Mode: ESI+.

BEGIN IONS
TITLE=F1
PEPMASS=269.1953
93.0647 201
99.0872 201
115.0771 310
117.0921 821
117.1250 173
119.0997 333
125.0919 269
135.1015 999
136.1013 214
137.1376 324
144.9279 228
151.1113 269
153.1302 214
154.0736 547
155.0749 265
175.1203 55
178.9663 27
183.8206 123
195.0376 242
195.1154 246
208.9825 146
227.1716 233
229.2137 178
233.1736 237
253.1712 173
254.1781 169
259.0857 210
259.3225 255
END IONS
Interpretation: The ion at 135.1015 would be the monomer if this is a proton-bound dimer. Neutral losses: 2 H2O to 233.1736. By mass alone: 135.1015 C6H15O3+. tR 67 s.

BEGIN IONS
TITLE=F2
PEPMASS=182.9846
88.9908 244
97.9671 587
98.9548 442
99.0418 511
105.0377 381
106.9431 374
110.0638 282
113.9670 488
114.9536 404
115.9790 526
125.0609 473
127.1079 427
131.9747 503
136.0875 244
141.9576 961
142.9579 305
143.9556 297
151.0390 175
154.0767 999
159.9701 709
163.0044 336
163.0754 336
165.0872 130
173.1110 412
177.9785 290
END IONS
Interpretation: Reads as inorganic or metal-containing ion. This scan alone may not settle the call. Confidence 0.78. tR 72 s.

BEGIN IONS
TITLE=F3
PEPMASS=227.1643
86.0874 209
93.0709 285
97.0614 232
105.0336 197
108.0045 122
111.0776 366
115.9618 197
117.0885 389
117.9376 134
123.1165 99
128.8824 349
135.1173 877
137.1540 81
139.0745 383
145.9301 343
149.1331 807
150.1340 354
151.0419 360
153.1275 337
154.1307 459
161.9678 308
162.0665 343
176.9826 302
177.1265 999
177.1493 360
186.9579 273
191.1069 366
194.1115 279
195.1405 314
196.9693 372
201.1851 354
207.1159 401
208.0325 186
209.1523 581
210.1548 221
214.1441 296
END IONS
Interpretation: Ion formula C13H23O3+; adduct and structure open. Some main peaks are unassigned, so the spectrum may be mixed. tR 52 s.

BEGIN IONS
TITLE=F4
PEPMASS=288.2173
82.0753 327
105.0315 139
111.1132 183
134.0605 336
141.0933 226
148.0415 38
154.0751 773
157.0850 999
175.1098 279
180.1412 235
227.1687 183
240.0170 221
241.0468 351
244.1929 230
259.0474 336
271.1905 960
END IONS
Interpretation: Ion formula C15H30NO4+; adduct and structure open. Some main peaks are unassigned, so the spectrum may be mixed. tR 73 s.

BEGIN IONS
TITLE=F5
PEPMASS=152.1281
77.0592 87 C3H9O2+ (loss of C3H9NO)
96.9949 77
106.0118 77
108.9840 16
109.0608 60
111.9783 73
115.1071 41
117.0911 527 C6H13O2+ (loss of H2O + NH3)
118.0915 77
120.8615 71
123.0790 60
124.1532 78
133.0182 68
133.0343 40
134.0589 64
134.8934 20
135.1017 999 C6H15O3+ (loss of NH3)
135.1320 95
136.1053 94
140.0069 66
152.1257 332
END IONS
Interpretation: C6H18NO3+; most likely C6H14O3 as [M+NH4]+. No structure assigned. This scan alone may not settle the call. Confidence 0.90. tR 48 s.
Chance of each structure for C6H14O3 [M+NH4]+: 2-(2-Ethoxyethoxy)ethanol, CCOCCOCCO 25%; 1,1'-oxydi-2-propanol, CC(O)COCC(C)O 5%; 3-(3-hydroxypropoxy)propan-1-ol, OCCCOCCCO 4%; other 66%

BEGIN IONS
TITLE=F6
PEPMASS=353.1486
115.0026 113 C4H3O4+
116.0154 148
133.0113 180
147.0298 193
157.0145 129
157.0892 158
158.0900 132
171.0326 219
173.0515 161
175.0520 119
191.0632 535
209.0720 197 C13H9N2O+
218.9389 184
219.0537 870
220.0699 219
237.0359 68
237.0664 999 C14H9N2O2+
238.0654 284
239.0677 180
240.9358 74
249.9804 245
257.0707 71 C17H9N2O+ (loss of C3H12O3)
259.0283 129
260.0789 145
264.0986 106
266.9851 161
267.1118 184 C16H15N2O2+ (loss of C4H6O2)
276.8852 126
307.1435 541 C19H19N2O2+ (loss of CH2O2)
308.1448 97
321.0639 74
326.9648 119
329.1288 110
353.1457 184 C20H21N2O4+ (precursor)
END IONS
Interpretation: Tentative composition C20H21N2O4+. This scan alone may not settle the call. Confidence 0.70. tR 48 s.

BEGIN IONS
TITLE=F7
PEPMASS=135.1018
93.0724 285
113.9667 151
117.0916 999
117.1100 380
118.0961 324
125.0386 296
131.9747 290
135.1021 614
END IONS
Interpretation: Tentative composition C6H15O3+. Some main peaks are unassigned, so the spectrum may be mixed. tR 51 s.

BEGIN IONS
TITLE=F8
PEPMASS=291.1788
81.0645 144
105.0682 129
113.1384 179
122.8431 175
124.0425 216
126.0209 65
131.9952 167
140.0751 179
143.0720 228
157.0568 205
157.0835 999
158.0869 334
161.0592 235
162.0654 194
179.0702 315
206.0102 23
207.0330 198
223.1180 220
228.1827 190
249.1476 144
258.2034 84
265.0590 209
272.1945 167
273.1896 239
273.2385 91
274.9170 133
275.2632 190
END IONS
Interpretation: Ion formula C12H28NaO6+; adduct and structure open. Another ion of the same compound would help confirm this. Some main peaks are unassigned, so the spectrum may be mixed. tR 83 s.

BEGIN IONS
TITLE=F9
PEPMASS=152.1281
81.0662 76
89.9875 82
99.0734 66
115.9618 75
117.0902 504 C6H13O2+ (loss of H2O + NH3)
118.0914 96
125.0042 78
133.9553 103
135.1009 999 C6H15O3+ (loss of NH3)
136.0480 35
136.1040 94
152.1272 140 C6H18NO3+ (precursor)
END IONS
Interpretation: C6H18NO3+; most likely C6H14O3 as [M+NH4]+. No structure assigned. Class: Organooxygen compounds. Confidence 0.79. tR 81 s.
Chance of each structure for C6H14O3 [M+NH4]+: 1,1'-oxydi-2-propanol, CC(O)COCC(C)O 17%; poly(propylene glycol) macromolecule, CC(O)COC(C)CO 12%; 3-(3-hydroxypropoxy)propan-1-ol, OCCCOCCCO 7%; other 64%

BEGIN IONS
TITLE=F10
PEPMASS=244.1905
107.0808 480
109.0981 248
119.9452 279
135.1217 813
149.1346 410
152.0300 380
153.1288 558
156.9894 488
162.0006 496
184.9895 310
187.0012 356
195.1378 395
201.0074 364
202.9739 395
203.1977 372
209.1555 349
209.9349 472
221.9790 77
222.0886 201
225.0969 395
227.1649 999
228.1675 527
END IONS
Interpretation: Ion formula C13H26NO3+; adduct and structure open. Some main peaks are unassigned, so the spectrum may be mixed. tR 67 s.

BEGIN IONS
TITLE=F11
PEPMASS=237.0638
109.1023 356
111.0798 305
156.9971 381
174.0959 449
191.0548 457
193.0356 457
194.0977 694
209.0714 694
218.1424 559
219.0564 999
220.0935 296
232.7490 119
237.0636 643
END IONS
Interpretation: Tentative composition C14H9N2O2+. May be an in-source fragment. Some main peaks are unassigned, so the spectrum may be mixed. tR 85 s.

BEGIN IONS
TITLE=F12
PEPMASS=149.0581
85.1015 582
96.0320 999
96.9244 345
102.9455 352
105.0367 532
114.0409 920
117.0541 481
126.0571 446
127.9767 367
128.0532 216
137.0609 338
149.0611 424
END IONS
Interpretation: Unknown. tR 64 s.

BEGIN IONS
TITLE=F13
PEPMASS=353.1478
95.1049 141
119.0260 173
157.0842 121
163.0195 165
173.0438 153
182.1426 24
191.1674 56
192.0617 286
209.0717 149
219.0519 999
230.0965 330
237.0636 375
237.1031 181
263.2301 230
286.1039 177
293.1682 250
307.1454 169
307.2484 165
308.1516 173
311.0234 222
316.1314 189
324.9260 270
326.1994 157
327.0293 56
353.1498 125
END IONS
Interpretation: Tentative composition C20H21N2O4+. This scan alone may not settle the call. tR 82 s.

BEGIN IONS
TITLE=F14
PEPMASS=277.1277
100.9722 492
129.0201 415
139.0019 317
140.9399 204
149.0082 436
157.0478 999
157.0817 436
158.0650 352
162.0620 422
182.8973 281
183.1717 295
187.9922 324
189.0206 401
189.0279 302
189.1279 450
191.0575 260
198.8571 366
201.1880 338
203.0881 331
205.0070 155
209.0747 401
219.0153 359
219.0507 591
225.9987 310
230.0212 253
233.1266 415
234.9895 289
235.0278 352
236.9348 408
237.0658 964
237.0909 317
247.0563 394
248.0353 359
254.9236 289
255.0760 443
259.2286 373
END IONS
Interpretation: Tentative composition C12H21O7+. Some main peaks are unassigned, so the spectrum may be mixed. tR 55 s.

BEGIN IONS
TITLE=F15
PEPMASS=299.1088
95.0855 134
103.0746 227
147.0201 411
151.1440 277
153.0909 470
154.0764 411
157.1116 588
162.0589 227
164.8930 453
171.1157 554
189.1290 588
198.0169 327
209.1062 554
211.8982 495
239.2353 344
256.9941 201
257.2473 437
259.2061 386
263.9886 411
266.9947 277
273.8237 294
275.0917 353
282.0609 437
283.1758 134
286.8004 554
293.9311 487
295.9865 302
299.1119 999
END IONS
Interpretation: Ion formula C12H20NaO7+; adduct and structure open. Another ion of the same compound would help confirm this. Some main peaks are unassigned, so the spectrum may be mixed. tR 61 s.

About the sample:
Study organism: Homo sapiens
Mass spectrometer: maXis
Material: personal beauty product
Method: UPLC-Q-TOF maXis positive mode
Study: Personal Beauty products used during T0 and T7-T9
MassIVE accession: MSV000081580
